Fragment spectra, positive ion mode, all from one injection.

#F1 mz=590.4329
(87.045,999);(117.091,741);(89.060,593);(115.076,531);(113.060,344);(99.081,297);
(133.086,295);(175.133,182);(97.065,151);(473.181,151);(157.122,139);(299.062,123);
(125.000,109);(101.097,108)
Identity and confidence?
Small ions: 117.091 C6H13O2+, 115.076 C6H11O2+, 113.060 C6H9O2+, 101.097 C6H13O+, 99.081 C6H11O+, 97.065 C6H9O+, 89.060 C4H9O2+, 87.045 C4H7O2+. Retention 34.0 min.

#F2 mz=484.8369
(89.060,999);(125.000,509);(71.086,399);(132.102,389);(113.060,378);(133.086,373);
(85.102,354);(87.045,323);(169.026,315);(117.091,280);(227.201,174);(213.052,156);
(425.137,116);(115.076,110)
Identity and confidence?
Small ions: 117.091 C6H13O2+, 115.076 C6H11O2+, 113.060 C6H9O2+, 89.060 C4H9O2+, 87.045 C4H7O2+, 85.102 C6H13+, 71.086 C5H11+. Retention 34.0 min.

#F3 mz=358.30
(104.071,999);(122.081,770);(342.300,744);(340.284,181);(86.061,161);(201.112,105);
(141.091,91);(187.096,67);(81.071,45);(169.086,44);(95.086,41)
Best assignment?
Small ions: 122.081 C4H12NO3+, 104.071 C4H10NO2+, 86.061 C4H8NO+. Retention 34.1 min.

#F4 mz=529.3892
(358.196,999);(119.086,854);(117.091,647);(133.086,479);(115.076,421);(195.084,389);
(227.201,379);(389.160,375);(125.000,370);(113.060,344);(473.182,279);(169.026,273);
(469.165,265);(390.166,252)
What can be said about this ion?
Small ions: 119.086 C9H11+, 117.091 C6H13O2+, 115.076 C6H11O2+, 113.060 C6H9O2+. Retention 34.1 min.

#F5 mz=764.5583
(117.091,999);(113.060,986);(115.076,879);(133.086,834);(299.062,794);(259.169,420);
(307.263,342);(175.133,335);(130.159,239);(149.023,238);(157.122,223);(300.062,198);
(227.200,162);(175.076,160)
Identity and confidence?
Small ions: 130.159 C8H20N+, 117.091 C6H13O2+, 115.076 C6H11O2+, 113.060 C6H9O2+. Retention 34.0 min.

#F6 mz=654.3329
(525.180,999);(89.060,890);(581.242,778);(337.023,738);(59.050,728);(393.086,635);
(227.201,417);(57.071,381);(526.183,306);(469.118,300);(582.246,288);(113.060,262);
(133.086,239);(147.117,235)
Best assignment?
Small ions: 113.060 C6H9O2+, 89.060 C4H9O2+, 59.050 C3H7O+, 57.071 C4H9+. Retention 34.0 min.

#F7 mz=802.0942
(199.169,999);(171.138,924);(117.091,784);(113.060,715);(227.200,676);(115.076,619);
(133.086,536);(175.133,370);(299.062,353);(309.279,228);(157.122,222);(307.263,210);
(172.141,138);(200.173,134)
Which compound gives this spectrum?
Small ions: 117.091 C6H13O2+, 115.076 C6H11O2+, 113.060 C6H9O2+. Retention 34.0 min.

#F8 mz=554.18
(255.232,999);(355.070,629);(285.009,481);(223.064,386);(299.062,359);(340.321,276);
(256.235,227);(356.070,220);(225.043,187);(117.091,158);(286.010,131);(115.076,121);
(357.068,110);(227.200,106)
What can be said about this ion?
Reads as siloxane background ion. Estimated probability 0.95. Retention 34.0 min.

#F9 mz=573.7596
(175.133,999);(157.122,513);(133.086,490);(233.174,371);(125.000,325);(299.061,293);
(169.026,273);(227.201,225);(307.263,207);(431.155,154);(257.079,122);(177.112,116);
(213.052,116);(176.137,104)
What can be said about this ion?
Unassigned. Retention 34.1 min.

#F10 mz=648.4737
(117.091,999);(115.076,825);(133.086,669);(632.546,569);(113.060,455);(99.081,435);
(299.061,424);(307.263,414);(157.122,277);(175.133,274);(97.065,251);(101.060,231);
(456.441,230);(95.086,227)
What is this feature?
Small ions: 117.091 C6H13O2+, 115.076 C6H11O2+, 113.060 C6H9O2+, 101.060 C5H9O2+, 99.081 C6H11O+, 97.065 C6H9O+, 95.086 C7H11+. Retention 34.0 min.

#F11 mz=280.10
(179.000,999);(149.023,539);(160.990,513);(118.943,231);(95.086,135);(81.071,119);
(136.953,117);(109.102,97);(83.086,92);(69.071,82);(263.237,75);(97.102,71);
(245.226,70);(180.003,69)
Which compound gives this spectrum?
Small ions: 109.102 C8H13+, 97.102 C7H13+, 95.086 C7H11+, 83.086 C6H11+, 81.071 C6H9+, 69.071 C5H9+. Retention 34.0 min.

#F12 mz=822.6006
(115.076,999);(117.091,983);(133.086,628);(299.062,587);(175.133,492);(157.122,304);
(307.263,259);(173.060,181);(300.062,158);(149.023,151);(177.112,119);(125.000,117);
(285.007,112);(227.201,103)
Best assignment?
Small ions: 117.091 C6H13O2+, 115.076 C6H11O2+. Retention 34.0 min.

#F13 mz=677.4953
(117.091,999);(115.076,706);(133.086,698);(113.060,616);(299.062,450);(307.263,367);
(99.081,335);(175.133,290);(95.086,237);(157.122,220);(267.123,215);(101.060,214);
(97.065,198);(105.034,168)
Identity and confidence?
Small ions: 117.091 C6H13O2+, 115.076 C6H11O2+, 113.060 C6H9O2+, 101.060 C5H9O2+, 99.081 C6H11O+, 97.065 C6H9O+, 95.086 C7H11+. Retention 34.0 min.

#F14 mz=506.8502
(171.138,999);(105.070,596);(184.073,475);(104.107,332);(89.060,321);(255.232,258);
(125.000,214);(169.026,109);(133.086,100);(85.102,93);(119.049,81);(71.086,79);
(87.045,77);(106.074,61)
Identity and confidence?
Small ions: 105.070 C8H9+, 104.107 C5H14NO+, 89.060 C4H9O2+, 87.045 C4H7O2+, 85.102 C6H13+, 71.086 C5H11+. Retention 34.0 min.

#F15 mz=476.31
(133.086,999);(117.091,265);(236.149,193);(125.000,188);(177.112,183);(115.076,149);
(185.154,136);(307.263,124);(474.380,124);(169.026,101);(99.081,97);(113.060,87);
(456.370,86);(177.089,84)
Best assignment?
Small ions: 117.091 C6H13O2+, 115.076 C6H11O2+, 113.060 C6H9O2+, 99.081 C6H11O+. Retention 34.0 min.

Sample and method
Organism: Theonella swinhoei
Mass spectrometer: Q Exactive
Preparation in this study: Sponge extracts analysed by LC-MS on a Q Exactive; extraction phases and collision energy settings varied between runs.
Dataset: Theonella swinhoei (white chemotype)
